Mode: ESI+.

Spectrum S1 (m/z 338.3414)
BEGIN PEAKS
55.055/391 C4H7+
57.071/764 C4H9+
67.055/234 C5H7+
69.070/1000 C5H9+
71.086/522 C5H11+
72.081/93 C4H10N+
79.054/89 C6H7+
81.070/440 C6H9+
83.086/918 C6H11+
85.102/255 C6H13+
86.060/113 C4H8NO+
93.070/203 C7H9+
95.086/514 C7H11+
97.065/213 C6H9O+
97.102/805 C7H13+
100.076/284 C5H10NO+
107.086/241 C8H11+
109.101/341 C8H13+
111.081/204 C7H11O+
111.117/337 C8H15+
114.092/317 C6H12NO+
121.101/345 C9H13+
123.117/123 C9H15+
125.096/159 C8H13O+
125.132/115 C9H17+
128.107/152 C7H14NO+
135.117/283 C10H15+
139.112/110 C9H15O+
149.133/233 C11H17+
153.127/79 C10H17O+
163.148/138 C12H19+
177.163/94
256.264/77 C16H34NO+ loss of C6H10
303.304/187
321.316/205 C22H41O+ loss of NH3
338.341/404 precursor
END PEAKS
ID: Ion C22H44NO+, likely [M+H]+ of C22H43NO; structure open. Likely class: Fatty Acyls. It comes off at 391 s.

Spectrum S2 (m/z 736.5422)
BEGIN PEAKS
57.071/113 C4H9+
74.097/1000 C4H12N+
219.747/31
327.079/26
383.140/34
439.202/58
495.266/103 C35H36NaO+
551.330/63 C39H44NaO+
607.391/35
END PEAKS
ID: Tentative composition C51H71NNaO+. This scan alone may not settle the call. It comes off at 391 s.

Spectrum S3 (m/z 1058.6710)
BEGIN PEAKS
154.084/5
156.027/5
164.068/7
267.167/20 C9H23N4O5+
320.231/94
347.241/9 C14H31N6O4+
348.227/10 C17H31N3NaO3+
350.170/5
365.252/38
366.236/20
368.179/15
374.230/20
375.273/17
391.268/159
459.320/13
463.252/58
481.263/109
572.403/23
594.347/77
618.407/11
653.463/5
671.472/71
698.482/11
707.431/73
716.495/16
717.478/10
724.495/6
726.516/7
742.509/91
814.494/63
832.504/60
927.575/6
945.588/74 C47H82N6NaO12+
986.676/12
1030.678/7 C52H93N7NaO12+ loss of CO
1058.671/1000 precursor
END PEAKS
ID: Ion C53H93N7NaO13+, likely [M+Na]+ of C53H93N7O13; structure open. Likely class: Peptidomimetics. It comes off at 379 s.
Candidates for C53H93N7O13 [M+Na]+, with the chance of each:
- Surfactin C, CC(C)CCCCCCCCCC1CC(O)=NC(CCC(=O)O)C(O)=NC(CC(C)C)C(O)=NC(CC(C)C)C(O)=NC(C(C)C)C(O)=NC(CC(=O)O)C(O)=NC(CC(C)C)C(O)=NC(CC(C)C)C(=O)O1 (0.30)
- CC(C)CCCCCCCCCCC1OC(=O)C(CC(C)C)NC(=O)C(CC(C)C)NC(=O)C(CC(=O)O)NC(=O)C(C(C)C)NC(=O)C(CC(C)C)NC(=O)C(CC(C)C)NC(=O)C(CCC(=O)O)NC1=O (0.10)
- CCCCCCCCCCCCC1CC(=O)NC(CCC(=O)O)C(=O)NC(CC(C)C)C(=O)NC(CC(C)C)C(=O)NC(C(C)C)C(=O)NC(CC(=O)O)C(=O)NC(CC(C)C)C(=O)NC(CC(C)C)C(=O)O1 (0.10)
- CCC(C)CCCCCCCCC1CC(O)=NC(CCC(=O)O)C(O)=NC(CC(C)C)C(O)=NC(CC(C)C)C(O)=NC(C(C)C)C(O)=NC(CC(=O)O)C(O)=NC(CC(C)C)C(O)=NC(CC(C)C)C(=O)O1 (0.06)
- CCC(C)CCCCCCCCC1CC(=O)NC(CCC(=O)O)C(=O)NC(CC(C)C)C(=O)NC(CC(C)C)C(=O)NC(C(C)C)C(=O)NC(CC(=O)O)C(=O)NC(CC(C)C)C(=O)NC(C(C)CC)C(=O)O1 (0.06)
- other (0.38)

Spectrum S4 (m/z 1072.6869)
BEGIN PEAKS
139.009/29
164.898/28
303.331/128
391.269/91
463.249/43
481.263/49
586.419/38
594.352/40
685.489/82
707.429/39 C32H64N2NaO13+
721.969/30
724.618/26
756.528/112
762.881/29
828.506/66
846.524/83
959.599/62 C51H83N4O13+
1072.688/1000 precursor
END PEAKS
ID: Ion C54H95N7NaO13+, likely [M+Na]+ of C54H95N7O13; structure open. Likely class: Peptidomimetics. This scan alone may not settle the call. It comes off at 384 s.

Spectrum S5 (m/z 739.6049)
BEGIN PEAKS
217.775/96
217.794/307
217.817/263
233.218/64
303.323/152
381.297/1000 C21H42NaO4+
619.809/65
END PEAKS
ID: A weak lead: MG 18:0, C21H42O4, [2M+Na]+. Another ion of the same compound would help confirm this. It comes off at 380 s.

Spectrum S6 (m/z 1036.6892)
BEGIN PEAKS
72.081/114 C4H10N+
84.045/185 C4H6NO+
86.097/1000 C5H12N+
102.055/152 C4H8NO2+
130.050/60 C5H8NO3+
132.102/40
154.159/48 C10H20N+
170.117/48 C9H16NO2+
183.113/51 C9H15N2O2+
185.165/73 C10H21N2O+
199.180/223 C11H23N2O+
201.123/178 C9H17N2O3+
213.160/41 C11H21N2O2+
215.103/34
227.175/201 C12H23N2O2+
229.118/90 C10H17N2O4+
240.232/53 C15H30NO+
245.186/53 C12H25N2O3+
255.170/31
267.243/27
283.203/37
285.144/26
296.197/39
324.253/34
328.186/107 C15H26N3O5+
342.204/63
342.265/31
352.248/125 C20H34NO4+
370.259/133 C20H36NO5+
395.265/47
441.270/105
465.332/57
483.342/92
554.353/25
596.427/51 C32H58N3O7+
685.449/58
END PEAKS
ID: Ion C53H94N7O13+, likely [M+H]+ of C53H93N7O13; structure open. Likely class: Peptidomimetics. It comes off at 381 s.
Candidates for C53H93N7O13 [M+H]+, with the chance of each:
- Surfactin C, CC(C)CCCCCCCCCC1CC(O)=NC(CCC(=O)O)C(O)=NC(CC(C)C)C(O)=NC(CC(C)C)C(O)=NC(C(C)C)C(O)=NC(CC(=O)O)C(O)=NC(CC(C)C)C(O)=NC(CC(C)C)C(=O)O1 (0.30)
- CCCCCCCCCCCCC1CC(=O)NC(CCC(=O)O)C(=O)NC(CC(C)C)C(=O)NC(CC(C)C)C(=O)NC(C(C)C)C(=O)NC(CC(=O)O)C(=O)NC(CC(C)C)C(=O)NC(CC(C)C)C(=O)O1 (0.15)
- CC(C)CCCCCCCCCCC1OC(=O)C(CC(C)C)NC(=O)C(CC(C)C)NC(=O)C(CC(=O)O)NC(=O)C(C(C)C)NC(=O)C(CC(C)C)NC(=O)C(CC(C)C)NC(=O)C(CCC(=O)O)NC1=O (0.07)
- CCC(C)CCCCCCCCC1CC(O)=NC(CCC(=O)O)C(O)=NC(CC(C)C)C(O)=NC(CC(C)C)C(O)=NC(C(C)C)C(O)=NC(CC(=O)O)C(O)=NC(CC(C)C)C(O)=NC(CC(C)C)C(=O)O1 (0.06)
- CCC(C)CCCCCCCCC1CC(=O)NC(CCC(=O)O)C(=O)NC(CC(C)C)C(=O)NC(CC(C)C)C(=O)NC(C(C)C)C(=O)NC(CC(=O)O)C(=O)NC(CC(C)C)C(=O)NC(C(C)CC)C(=O)O1 (0.05)
- other (0.37)

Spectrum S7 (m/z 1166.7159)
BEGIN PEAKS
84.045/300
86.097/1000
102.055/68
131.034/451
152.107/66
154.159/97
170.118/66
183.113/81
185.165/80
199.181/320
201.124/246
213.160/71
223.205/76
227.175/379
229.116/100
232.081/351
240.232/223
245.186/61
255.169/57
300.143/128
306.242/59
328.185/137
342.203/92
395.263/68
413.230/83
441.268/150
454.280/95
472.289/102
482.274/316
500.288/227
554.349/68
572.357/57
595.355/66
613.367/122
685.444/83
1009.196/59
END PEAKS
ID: Low-mass fragments fit 170.118 C9H16NO2+, 154.159 C10H20N+, 152.107 C9H14NO+, 131.034 C5H7O4+, 102.055 C4H8NO2+, 86.097 C5H12N+, 84.045 C4H6NO+. Often a marker: 86.097 (leucine or isoleucine immonium), 84.045 (glutamate or glutamine fragment); isomers are possible. No formula scored well. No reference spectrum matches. It comes off at 384 s.

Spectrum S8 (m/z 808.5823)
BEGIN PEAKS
67.055/104 C5H7+
69.070/123 C5H9+
81.070/106 C6H9+
83.086/91 C6H11+
86.097/502 C5H12N+
95.086/89 C7H11+
146.982/1000 C2H5NaO4P+
224.281/112
603.531/117 C37H72NaO4+
625.519/301
749.505/80
END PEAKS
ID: Ion C44H84NNaO8P+, likely [M+Na]+ of C44H84NO8P; structure open. Likely class: Glycerophospholipids. It comes off at 387 s.

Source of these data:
Organisms in the study include: Botrytis cinerea, Bacillus subtilis
Instrument: Q Exactive HF
Preparation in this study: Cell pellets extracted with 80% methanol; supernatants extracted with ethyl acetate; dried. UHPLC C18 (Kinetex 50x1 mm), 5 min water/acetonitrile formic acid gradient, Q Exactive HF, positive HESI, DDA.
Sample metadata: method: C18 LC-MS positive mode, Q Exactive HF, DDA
Study: Botrytis-Bacillus - Interaction
